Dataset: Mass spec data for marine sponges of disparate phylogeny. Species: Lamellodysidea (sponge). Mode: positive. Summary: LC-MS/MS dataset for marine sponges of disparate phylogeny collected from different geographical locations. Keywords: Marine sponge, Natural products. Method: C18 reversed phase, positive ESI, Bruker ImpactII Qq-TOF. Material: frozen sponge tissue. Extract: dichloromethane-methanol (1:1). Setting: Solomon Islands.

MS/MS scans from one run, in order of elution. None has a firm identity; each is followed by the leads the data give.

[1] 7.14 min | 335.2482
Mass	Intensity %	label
230.1895	100
132.0803	34
106.0651	28	C7H8N+
216.1741	27
92.0496	26	C6H6N+
93.0572	22	C6H7N+•
118.0647	21	C8H8N+
130.0648	20
202.1584	19
188.1426	16
117.0570	16	C8H7N+•
231.1926	15
146.0959	15
174.1272	12
133.0872	11
120.0804	11
134.0958	11
181.1349	8
160.1116	7
148.1114	7
94.0647	7	C6H8N+
209.1658	6
107.0721	6
144.0806	6
204.1737	6
162.1270	6
131.0710	5
91.0542	5	C7H7+
Identity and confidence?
Likely formula C23H30N2 ([M+H]+, ion C23H31N2+). Estimated probability 0.76.
Chance of each structure for C23H30N2 [M+H]+: Cc1ccccc1N1C=CN(c2c(C(C)C)cccc2C(C)C)C1C (0.15); CC(C)Cc1cc(CC(C)CC=Cc2ccncc2)ncc1C1CC1 (0.06); C=C(C)CCCC(C)CCN(N=Cc1ccccc1)c1ccccc1 (0.04); not listed (0.75)

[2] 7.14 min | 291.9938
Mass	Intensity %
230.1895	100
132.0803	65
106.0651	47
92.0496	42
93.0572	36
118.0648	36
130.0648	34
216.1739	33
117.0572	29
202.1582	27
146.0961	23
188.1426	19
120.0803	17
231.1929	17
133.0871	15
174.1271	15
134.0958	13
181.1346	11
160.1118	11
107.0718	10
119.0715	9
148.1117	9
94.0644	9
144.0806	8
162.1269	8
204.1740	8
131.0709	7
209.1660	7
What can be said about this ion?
No formula scored well. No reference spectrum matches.

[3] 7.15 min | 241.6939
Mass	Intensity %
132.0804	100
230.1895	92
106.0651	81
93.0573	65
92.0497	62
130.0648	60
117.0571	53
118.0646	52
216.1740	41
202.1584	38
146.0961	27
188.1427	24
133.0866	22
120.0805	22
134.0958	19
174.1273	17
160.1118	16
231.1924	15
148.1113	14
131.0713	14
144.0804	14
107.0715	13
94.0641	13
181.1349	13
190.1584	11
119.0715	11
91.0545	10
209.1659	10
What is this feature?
No formula scored well. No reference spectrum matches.

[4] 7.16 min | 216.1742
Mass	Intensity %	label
132.0803	100
106.0649	83	C7H8N+
93.0572	69	C6H7N+•
92.0497	62	C6H6N+
130.0646	58
117.0571	53	C8H7N+•
118.0644	48	C8H8N+
202.1582	40
216.1739	39
190.1584	24
146.0959	23
120.0804	21
134.0958	21
133.0866	19
188.1426	17
174.1269	16
148.1115	14
131.0715	12
162.1270	12
160.1112	11
91.0543	11	C7H7+
209.1662	11
107.0714	11
144.0805	11
204.1738	11
203.1633	10
176.1426	10
94.0643	10	C6H8N+
Identity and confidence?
Likely formula C15H21N ([M+H]+, ion C15H22N+). Estimated probability 0.82.

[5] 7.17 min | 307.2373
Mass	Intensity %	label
230.1893	100
132.0801	51
106.0649	39	C7H8N+
92.0495	31	C6H6N+
216.1740	30
93.0572	29	C6H7N+•
118.0647	29	C8H8N+
130.0645	28
202.1581	26
117.0570	24	C8H7N+•
146.0956	19
188.1427	17
231.1926	16
120.0802	14
134.0956	14
133.0869	14
174.1270	13
181.1345	10	C10H17N2O+
160.1113	9
107.0716	9
94.0650	8	C6H8N+
144.0803	8
119.0713	7
148.1111	7
209.1661	7
162.1266	7
204.1734	7
131.0711	7
Identity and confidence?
Best ion formula, uncertain: C18H31N2O2+. Estimated probability 0.54.

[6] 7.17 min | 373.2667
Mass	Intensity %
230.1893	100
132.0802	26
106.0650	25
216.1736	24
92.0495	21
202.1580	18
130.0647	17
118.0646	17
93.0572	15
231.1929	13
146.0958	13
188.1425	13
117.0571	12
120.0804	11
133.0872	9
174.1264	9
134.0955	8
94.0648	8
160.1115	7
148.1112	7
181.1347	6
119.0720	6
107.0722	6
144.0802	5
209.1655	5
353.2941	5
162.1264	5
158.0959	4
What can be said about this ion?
Small ions: 118.0646 C8H8N+, 106.0650 C7H8N+, 94.0648 C6H8N+, 92.0495 C6H6N+. No formula scored well. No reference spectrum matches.

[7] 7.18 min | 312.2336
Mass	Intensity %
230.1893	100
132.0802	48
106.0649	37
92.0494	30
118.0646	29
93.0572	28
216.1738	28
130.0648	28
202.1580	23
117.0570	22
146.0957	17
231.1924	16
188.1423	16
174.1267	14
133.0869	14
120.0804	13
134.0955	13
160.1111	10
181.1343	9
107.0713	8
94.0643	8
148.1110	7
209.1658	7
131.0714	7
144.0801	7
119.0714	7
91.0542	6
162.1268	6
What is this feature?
Formula candidates: C21H30NO+, score 0.52. The first would be C21H29NO as [M+H]+. Under C21H30NO+: fragments: 118.0646 C8H8N+, 106.0649 C7H8N+, 94.0643 C6H8N+, 92.0494 C6H6N+, 91.0542 C7H7+. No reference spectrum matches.

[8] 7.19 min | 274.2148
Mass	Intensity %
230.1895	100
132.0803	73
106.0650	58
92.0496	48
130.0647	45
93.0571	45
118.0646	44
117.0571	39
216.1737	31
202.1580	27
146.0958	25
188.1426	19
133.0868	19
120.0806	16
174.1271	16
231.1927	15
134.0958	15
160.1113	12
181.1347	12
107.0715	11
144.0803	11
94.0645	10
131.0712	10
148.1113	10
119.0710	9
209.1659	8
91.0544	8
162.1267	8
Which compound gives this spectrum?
Formula candidates: C18H28NO+, score 0.84. Under C18H28NO+: fragments: 118.0646 C8H8N+, 106.0650 C7H8N+, 94.0645 C6H8N+, 92.0496 C6H6N+, 91.0544 C7H7+. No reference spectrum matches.

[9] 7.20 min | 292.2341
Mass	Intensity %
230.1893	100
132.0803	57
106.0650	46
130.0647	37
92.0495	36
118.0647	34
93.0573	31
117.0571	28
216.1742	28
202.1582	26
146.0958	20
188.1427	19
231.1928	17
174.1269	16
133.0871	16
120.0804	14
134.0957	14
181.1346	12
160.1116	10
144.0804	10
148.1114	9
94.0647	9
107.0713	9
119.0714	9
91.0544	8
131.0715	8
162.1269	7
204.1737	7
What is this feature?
Small ions: 92.0495 C6H6N+, 91.0544 C7H7+. No formula scored well. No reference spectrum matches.

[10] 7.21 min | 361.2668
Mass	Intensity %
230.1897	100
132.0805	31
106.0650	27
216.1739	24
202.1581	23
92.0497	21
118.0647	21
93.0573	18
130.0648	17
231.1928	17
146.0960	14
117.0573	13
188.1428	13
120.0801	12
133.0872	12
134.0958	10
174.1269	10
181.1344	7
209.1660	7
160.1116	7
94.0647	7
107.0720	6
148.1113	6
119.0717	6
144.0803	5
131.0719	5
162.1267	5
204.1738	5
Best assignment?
Small ions: 118.0647 C8H8N+, 106.0650 C7H8N+, 94.0647 C6H8N+, 92.0497 C6H6N+. No formula scored well. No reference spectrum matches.

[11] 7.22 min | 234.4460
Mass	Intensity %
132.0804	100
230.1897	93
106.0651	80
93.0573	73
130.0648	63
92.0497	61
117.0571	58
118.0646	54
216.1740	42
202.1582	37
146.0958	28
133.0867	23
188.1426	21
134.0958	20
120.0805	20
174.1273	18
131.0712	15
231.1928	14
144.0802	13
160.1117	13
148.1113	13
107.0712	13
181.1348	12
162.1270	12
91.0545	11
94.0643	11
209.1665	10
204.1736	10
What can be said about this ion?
No formula scored well. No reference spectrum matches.

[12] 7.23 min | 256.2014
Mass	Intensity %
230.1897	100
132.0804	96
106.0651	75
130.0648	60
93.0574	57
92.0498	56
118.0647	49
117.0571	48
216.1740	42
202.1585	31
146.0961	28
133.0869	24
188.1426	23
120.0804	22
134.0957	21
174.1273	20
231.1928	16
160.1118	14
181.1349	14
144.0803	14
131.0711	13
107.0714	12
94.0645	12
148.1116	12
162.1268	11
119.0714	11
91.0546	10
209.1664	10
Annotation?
Small ions: 94.0645 C6H8N+. No formula scored well. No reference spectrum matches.

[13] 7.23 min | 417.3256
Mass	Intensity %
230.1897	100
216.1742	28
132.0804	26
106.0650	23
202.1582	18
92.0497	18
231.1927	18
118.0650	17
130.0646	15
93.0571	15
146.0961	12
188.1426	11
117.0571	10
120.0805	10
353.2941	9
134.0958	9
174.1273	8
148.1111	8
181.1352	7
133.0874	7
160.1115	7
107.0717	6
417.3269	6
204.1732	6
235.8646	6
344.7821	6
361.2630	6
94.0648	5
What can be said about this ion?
Formula candidates: C29H41N2+, score 0.66. Under C29H41N2+: main product ions: 361.2630 C25H33N2+, 353.2941 C24H37N2+, 118.0650 C8H8N+, 106.0650 C7H8N+, 94.0648 C6H8N+, 92.0497 C6H6N+. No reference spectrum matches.

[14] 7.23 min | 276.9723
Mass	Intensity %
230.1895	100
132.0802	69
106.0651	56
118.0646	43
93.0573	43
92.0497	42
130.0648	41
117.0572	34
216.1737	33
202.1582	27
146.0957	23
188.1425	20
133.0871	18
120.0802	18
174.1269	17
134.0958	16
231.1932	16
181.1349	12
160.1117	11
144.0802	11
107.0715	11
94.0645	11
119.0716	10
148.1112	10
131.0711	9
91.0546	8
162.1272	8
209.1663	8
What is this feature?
No formula scored well. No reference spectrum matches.

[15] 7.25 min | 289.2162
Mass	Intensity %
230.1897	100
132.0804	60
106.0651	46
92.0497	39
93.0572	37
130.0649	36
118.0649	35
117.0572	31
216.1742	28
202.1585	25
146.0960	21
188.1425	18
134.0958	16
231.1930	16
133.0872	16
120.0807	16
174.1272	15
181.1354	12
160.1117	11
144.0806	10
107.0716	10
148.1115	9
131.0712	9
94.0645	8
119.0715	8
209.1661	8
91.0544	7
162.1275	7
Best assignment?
Small ions: 91.0544 C7H7+. No formula scored well. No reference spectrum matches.

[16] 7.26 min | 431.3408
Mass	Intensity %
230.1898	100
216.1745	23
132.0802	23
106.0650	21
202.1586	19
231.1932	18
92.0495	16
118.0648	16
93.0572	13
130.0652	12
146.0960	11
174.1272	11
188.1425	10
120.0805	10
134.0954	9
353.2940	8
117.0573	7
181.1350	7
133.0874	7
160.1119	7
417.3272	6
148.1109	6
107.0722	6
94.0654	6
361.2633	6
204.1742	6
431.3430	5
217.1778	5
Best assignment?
Small ions: 118.0648 C8H8N+, 106.0650 C7H8N+, 94.0654 C6H8N+, 92.0495 C6H6N+. Formula candidates: C30H43N2+, score 0.27. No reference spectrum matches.

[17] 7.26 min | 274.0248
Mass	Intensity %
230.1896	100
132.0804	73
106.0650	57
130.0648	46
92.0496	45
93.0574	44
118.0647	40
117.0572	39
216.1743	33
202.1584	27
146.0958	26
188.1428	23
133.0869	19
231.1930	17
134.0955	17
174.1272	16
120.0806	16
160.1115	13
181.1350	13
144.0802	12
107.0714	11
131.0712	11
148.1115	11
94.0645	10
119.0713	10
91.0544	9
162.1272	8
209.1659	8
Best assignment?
Small ions: 92.0496 C6H6N+. No formula scored well. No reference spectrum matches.

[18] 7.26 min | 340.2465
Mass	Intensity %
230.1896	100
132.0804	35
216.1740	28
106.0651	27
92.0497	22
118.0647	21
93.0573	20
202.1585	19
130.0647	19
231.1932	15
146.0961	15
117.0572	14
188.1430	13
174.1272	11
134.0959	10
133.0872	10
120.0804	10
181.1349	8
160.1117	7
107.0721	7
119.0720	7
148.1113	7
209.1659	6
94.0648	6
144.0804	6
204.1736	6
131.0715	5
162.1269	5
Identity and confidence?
Small ions: 118.0647 C8H8N+, 106.0651 C7H8N+, 94.0648 C6H8N+, 92.0497 C6H6N+. Formula candidates: C19H34NO4+, score 0.15. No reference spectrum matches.

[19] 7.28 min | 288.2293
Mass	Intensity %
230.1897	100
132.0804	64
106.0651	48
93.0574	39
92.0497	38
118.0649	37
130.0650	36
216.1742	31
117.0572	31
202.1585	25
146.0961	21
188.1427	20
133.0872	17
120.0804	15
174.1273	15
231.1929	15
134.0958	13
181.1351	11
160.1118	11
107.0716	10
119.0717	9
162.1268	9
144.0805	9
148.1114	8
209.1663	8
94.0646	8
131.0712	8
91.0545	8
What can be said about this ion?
Small ions: 94.0646 C6H8N+. No formula scored well. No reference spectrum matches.
